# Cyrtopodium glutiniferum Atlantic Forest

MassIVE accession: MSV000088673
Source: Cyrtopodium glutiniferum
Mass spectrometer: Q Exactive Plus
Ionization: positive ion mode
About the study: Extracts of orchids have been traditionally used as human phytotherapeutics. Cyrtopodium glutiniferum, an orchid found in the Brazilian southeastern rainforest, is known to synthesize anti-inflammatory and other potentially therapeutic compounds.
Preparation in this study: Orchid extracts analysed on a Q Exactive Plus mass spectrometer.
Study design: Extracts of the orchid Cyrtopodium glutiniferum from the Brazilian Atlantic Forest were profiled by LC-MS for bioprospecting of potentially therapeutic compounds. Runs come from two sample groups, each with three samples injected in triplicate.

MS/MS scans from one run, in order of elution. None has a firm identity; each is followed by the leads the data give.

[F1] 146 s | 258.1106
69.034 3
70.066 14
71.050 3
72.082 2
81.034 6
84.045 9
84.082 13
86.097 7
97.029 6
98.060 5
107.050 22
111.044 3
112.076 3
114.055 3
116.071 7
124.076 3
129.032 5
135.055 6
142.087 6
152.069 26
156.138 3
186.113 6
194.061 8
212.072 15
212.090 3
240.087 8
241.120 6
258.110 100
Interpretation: Tentatively O=C(O)C1(NCc2ccccc2O)CCCC1 or a related isomer (C13H17NO3, [M+Na]+).
Peaks:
  258.110 C13H17NNaO3+ (precursor)
  186.113 C9H16NO3+ (C4HNa lost)
  152.069 C6H11NNaO2+
  142.087 C7H12NO2+
  129.032 C7H6NaO+
  124.076 C7H10NO+
  116.071 C5H10NO2+
  114.055 C5H8NO2+
  112.076 C6H10NO+
  111.044 C6H7O2+
  107.050 C7H7O+
  98.060 C5H8NO+
  97.029 C5H5O2+
  86.097 C5H12N+
  84.082 C5H10N+
  84.045 C4H6NO+
  81.034 C5H5O+
  72.082 C4H10N+
  71.050 C4H7O+
  70.066 C4H8N+
  69.034 C4H5O+

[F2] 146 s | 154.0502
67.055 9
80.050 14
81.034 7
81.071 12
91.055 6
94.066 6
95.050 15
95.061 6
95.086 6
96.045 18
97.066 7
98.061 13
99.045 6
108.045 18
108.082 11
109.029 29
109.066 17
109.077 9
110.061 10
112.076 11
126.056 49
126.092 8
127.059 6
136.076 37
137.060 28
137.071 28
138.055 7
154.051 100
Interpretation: C7H8NO3+; most likely C7H7NO3 as [M+H]+. No structure assigned.

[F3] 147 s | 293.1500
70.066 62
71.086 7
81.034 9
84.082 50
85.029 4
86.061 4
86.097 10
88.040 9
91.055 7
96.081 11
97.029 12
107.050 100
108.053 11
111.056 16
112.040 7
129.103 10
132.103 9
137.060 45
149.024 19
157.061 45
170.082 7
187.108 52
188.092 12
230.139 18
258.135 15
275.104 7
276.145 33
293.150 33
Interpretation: Ion formula probably C15H21N2O4+. Another ion of the same compound would help confirm this.
Peaks:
  293.150 C15H21N2O4+ (precursor)
  188.092 C8H14NO4+
  187.108 C8H15N2O3+
  170.082 C8H12NO3+
  157.061 C6H9N2O3+
  149.024 C8H5O3+
  137.060 C8H9O2+
  132.103 C6H14NO2+
  129.103 C6H13N2O+
  112.040 C5H6NO2+
  111.056 C5H7N2O+
  107.050 C7H7O+
  97.029 C5H5O2+
  96.081 C6H10N+
  91.055 C7H7+
  88.040 C3H6NO2+
  86.097 C5H12N+
  86.061 C4H8NO+
  85.029 C4H5O2+
  84.082 C5H10N+
  81.034 C5H5O+
  71.086 C5H11+
  70.066 C4H8N+

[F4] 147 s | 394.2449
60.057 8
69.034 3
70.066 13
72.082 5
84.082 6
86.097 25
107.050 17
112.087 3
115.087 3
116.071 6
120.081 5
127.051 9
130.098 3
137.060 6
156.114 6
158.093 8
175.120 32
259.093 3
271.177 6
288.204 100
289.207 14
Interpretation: Ion formula probably C19H32N5O4+.
Peaks:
  288.204 C12H26N5O3+
  175.120 C6H15N4O2+
  158.093 C6H12N3O2+
  156.114 C7H14N3O+
  137.060 C8H9O2+
  127.051 C5H7N2O2+
  120.081 C8H10N+
  116.071 C5H10NO2+
  107.050 C7H7O+
  86.097 C5H12N+
  84.082 C5H10N+
  72.082 C4H10N+
  70.066 C4H8N+

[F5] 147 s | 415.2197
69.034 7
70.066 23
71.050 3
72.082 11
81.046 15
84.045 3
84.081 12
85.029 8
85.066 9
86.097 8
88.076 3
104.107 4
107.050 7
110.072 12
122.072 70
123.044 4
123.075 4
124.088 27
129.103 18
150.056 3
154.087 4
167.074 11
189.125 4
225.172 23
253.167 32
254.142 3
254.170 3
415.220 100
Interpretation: Losses from the precursor: C6H10O5 to 253.167. By mass alone: 154.087 C8H12NO2+, 129.103 C6H13N2O+, 124.088 C6H10N3+, 123.044 C7H7O2+, 122.072 C6H8N3+, 110.072 C5H8N3+, 107.050 C7H7O+, 104.107 C5H14NO+, 86.097 C5H12N+, 85.066 C5H9O+, 85.029 C4H5O2+, 84.081 C5H10N+, 72.082 C4H10N+, 69.034 C4H5O+. Ranked ion formulas (unconfirmed): C18H31N4O7+ (81% of fragment height).

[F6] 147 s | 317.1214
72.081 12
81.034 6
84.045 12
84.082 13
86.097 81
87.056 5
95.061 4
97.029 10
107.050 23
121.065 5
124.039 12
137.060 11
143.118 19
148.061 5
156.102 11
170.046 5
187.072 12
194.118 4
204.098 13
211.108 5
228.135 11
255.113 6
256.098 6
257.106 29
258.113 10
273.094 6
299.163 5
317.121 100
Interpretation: By mass alone: 170.046 C7H8NO4+, 148.061 C5H10NO4+, 143.118 C7H15N2O+, 121.065 C8H9O+, 107.050 C7H7O+, 97.029 C5H5O2+, 95.061 C5H7N2+, 87.056 C3H7N2O+, 86.097 C5H12N+, 84.082 C5H10N+, 84.045 C4H6NO+, 81.034 C5H5O+, 72.081 C4H10N+.

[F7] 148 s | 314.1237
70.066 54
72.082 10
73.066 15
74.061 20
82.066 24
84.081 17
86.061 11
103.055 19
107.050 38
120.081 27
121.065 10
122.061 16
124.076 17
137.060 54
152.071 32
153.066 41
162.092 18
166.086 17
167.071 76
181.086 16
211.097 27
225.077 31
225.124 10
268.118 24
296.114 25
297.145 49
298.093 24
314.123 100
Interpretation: Losses from the precursor: H2O to 296.114, CH2O2 to 268.118, C6H10O5 to 152.071. By mass alone: 152.071 C8H10NO2+, 137.060 C8H9O2+, 124.076 C7H10NO+, 121.065 C8H9O+, 120.081 C8H10N+, 107.050 C7H7O+, 103.055 C8H7+, 86.061 C4H8NO+, 84.081 C5H10N+, 82.066 C5H8N+, 74.061 C3H8NO+, 72.082 C4H10N+.

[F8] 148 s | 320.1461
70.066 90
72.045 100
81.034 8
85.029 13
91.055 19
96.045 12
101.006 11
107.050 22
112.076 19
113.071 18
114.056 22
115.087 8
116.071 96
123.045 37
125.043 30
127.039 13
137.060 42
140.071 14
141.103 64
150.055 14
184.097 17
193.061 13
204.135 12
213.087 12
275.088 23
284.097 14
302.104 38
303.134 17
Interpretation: Losses from the precursor: C2H7N to 275.088. By mass alone: 150.055 C8H8NO2+, 141.103 C7H13N2O+, 140.071 C7H10NO2+, 127.039 C6H7O3+, 123.045 C7H7O2+, 116.071 C5H10NO2+, 115.087 C5H11N2O+, 114.056 C5H8NO2+, 113.071 C5H9N2O+, 112.076 C6H10NO+, 107.050 C7H7O+, 96.045 C5H6NO+, 91.055 C7H7+, 85.029 C4H5O2+, 81.034 C5H5O+.

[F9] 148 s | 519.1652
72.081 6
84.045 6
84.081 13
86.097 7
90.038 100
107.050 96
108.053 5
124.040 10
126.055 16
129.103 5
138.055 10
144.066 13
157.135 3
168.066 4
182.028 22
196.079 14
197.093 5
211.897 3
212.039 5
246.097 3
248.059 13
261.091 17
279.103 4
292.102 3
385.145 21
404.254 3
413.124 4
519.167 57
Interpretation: By mass alone: 126.055 C6H8NO2+, 124.040 C6H6NO2+, 107.050 C7H7O+, 86.097 C5H12N+, 84.081 C5H10N+, 84.045 C4H6NO+, 72.081 C4H10N+.

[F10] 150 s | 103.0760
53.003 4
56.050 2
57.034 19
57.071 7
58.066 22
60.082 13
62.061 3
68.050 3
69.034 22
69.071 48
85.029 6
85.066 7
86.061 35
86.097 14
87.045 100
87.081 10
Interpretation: Losses from the precursor: C2H6O to 57.034. By mass alone: 87.081 C5H11O+, 87.045 C4H7O2+, 85.066 C5H9O+.

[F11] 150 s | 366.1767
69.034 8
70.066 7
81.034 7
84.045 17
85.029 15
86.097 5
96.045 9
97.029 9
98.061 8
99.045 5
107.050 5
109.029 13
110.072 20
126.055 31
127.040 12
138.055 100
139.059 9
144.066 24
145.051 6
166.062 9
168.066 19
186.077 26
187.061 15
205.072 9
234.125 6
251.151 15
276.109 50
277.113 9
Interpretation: Ion formula probably C15H28NO9+.
Peaks:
  276.109 C11H18NO7+ (C4H10O2 lost)
  251.151 C11H23O6+
  205.072 C8H13O6+
  187.061 C8H11O5+
  186.077 C8H12NO4+
  168.066 C8H10NO3+
  145.051 C6H9O4+
  144.066 C6H10NO3+
  138.055 C7H8NO2+
  127.040 C6H7O3+
  126.055 C6H8NO2+
  109.029 C6H5O2+
  107.050 C7H7O+
  99.045 C5H7O2+
  98.061 C5H8NO+
  97.029 C5H5O2+
  96.045 C5H6NO+
  86.097 C5H12N+
  85.029 C4H5O2+
  84.045 C4H6NO+
  81.034 C5H5O+
  70.066 C4H8N+
  69.034 C4H5O+

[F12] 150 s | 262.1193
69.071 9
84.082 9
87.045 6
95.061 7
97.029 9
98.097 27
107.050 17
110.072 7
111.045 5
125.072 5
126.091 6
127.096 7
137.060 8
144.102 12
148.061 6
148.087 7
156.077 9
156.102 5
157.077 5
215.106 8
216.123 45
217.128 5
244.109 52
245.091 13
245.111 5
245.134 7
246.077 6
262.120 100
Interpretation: [M+H]+ of C13H15N3O3; best candidate, uncertain: O=C(O)C(Cc1cnc[nH]1)NCc1ccccc1O.
Ranked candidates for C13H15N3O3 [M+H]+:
  O=C(O)C(Cc1cnc[nH]1)NCc1ccccc1O: 0.50
  O=C(O)C(Cc1cnc[nH]1)NCc1ccc(O)cc1: 0.15
  COc1ccc(OC(=O)C(N)Cc2cnc[nH]2)cc1: 0.03
  something else: 0.32
Peaks:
  262.120 C13H16N3O3+ (precursor)
  244.109 C13H14N3O2+ (H2O lost)
  215.106 C12H13N3O+•
  157.077 C10H9N2+
  156.077 C6H10N3O2+
  148.087 C8H10N3+
  137.060 C8H9O2+
  126.091 C7H12NO+
  125.072 C6H9N2O+
  111.045 C6H7O2+
  110.072 C5H8N3+
  107.050 C7H7O+
  98.097 C6H12N+
  97.029 C5H5O2+
  95.061 C5H7N2+
  87.045 C4H7O2+
  84.082 C5H10N+
  69.071 C5H9+

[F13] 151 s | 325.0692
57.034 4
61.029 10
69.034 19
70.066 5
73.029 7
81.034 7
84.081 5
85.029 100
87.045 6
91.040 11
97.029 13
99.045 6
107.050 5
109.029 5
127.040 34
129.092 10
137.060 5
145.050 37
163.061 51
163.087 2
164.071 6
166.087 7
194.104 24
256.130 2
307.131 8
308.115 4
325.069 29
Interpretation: Ion formula probably C13H18KO7+. Another ion of the same compound would help confirm this.
Peaks:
  325.069 C13H18KO7+ (precursor)
  163.061 C6H11O5+
  145.050 C6H9O4+
  137.060 C8H9O2+
  129.092 C7H13O2+
  127.040 C6H7O3+
  109.029 C6H5O2+
  107.050 C7H7O+
  99.045 C5H7O2+
  97.029 C5H5O2+
  91.040 C3H7O3+
  87.045 C4H7O2+
  85.029 C4H5O2+
  81.034 C5H5O+
  73.029 C3H5O2+
  69.034 C4H5O+
  61.029 C2H5O2+
  57.034 C3H5O+

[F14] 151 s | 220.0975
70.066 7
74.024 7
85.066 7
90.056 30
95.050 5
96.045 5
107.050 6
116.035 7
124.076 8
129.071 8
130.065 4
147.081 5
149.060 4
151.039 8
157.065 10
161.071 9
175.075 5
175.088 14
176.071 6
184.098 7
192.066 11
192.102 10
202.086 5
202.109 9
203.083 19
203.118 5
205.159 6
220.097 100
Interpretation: Ion formula probably C12H14NO3+.
Peaks:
  220.097 C12H14NO3+ (precursor)
  202.086 C12H12NO2+ (H2O lost)
  192.102 C11H14NO2+ (CO lost)
  192.066 C10H10NO3+ (C2H4 lost)
  176.071 C10H10NO2+ (C2H4O lost)
  157.065 C11H9O+ (CH5NO2 lost)
  151.039 C8H7O3+ (C4H7N lost)
  149.060 C9H9O2+ (C3H5NO lost)
  147.081 C10H11O+ (C2H3NO2 lost)
  130.065 C9H8N+ (C3H6O3 lost)
  129.071 C10H9+ (C2H5NO3 lost)
  124.076 C7H10NO+ (C5H4O2 lost)
  116.035 C4H6NO3+
  107.050 C7H7O+
  96.045 C5H6NO+
  95.050 C6H7O+
  90.056 C3H8NO2+
  85.066 C5H9O+
  74.024 C2H4NO2+
  70.066 C4H8N+

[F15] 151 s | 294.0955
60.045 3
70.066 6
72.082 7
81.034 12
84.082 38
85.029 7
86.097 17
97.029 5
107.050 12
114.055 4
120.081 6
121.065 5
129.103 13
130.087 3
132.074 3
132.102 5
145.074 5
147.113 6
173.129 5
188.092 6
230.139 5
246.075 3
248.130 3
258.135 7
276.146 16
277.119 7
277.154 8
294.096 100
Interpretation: Ion formula probably C12H17NNaO6+. Another ion of the same compound would help confirm this.
Peaks:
  294.096 C12H17NNaO6+ (precursor)
  246.075 C11H13NNaO4+ (CH4O2 lost)
  188.092 C8H14NO4+
  132.102 C6H14NO2+
  130.087 C6H12NO2+
  121.065 C8H9O+
  120.081 C8H10N+
  114.055 C5H8NO2+
  107.050 C7H7O+
  97.029 C5H5O2+
  86.097 C5H12N+
  85.029 C4H5O2+
  84.082 C5H10N+
  81.034 C5H5O+
  72.082 C4H10N+
  70.066 C4H8N+
  60.045 C2H6NO+

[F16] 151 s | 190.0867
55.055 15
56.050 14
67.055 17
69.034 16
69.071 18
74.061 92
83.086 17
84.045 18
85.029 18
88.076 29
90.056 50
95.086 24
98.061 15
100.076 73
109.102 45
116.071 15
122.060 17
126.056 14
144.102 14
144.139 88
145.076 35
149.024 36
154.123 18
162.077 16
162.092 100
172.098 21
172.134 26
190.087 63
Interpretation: Ion formula probably C11H12NO2+.

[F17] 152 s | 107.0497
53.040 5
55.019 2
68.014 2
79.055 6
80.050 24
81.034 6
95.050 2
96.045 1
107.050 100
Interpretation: The ion is C7H7O+. May be an in-source fragment.

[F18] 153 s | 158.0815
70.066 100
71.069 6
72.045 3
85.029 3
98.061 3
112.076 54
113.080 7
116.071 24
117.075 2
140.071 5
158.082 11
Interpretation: [M+H]+ of C7H11NO3, probably N-acetylproline, CC(=O)N1CCCC1C(=O)O.
Ranked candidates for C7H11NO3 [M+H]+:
  N-acetylproline, CC(=O)N1CCCC1C(=O)O: 0.81
  something else: 0.19
Peaks:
  158.082 C7H12NO3+ (precursor)
  140.071 C7H10NO2+ (H2O lost)
  116.071 C5H10NO2+ (C2H2O lost)
  112.076 C6H10NO+ (CH2O2 lost)
  70.066 C4H8N+ pyrrolinium (proline/pyrrolidine immonium)

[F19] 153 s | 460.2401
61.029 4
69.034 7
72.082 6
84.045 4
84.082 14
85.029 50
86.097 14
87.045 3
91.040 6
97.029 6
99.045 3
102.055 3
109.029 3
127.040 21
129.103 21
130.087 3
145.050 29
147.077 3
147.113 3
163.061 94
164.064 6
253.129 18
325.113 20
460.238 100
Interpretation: By mass alone: 145.050 C6H9O4+, 129.103 C6H13N2O+, 127.040 C6H7O3+, 97.029 C5H5O2+, 91.040 C3H7O3+, 86.097 C5H12N+, 85.029 C4H5O2+, 84.082 C5H10N+, 72.082 C4H10N+, 69.034 C4H5O+.
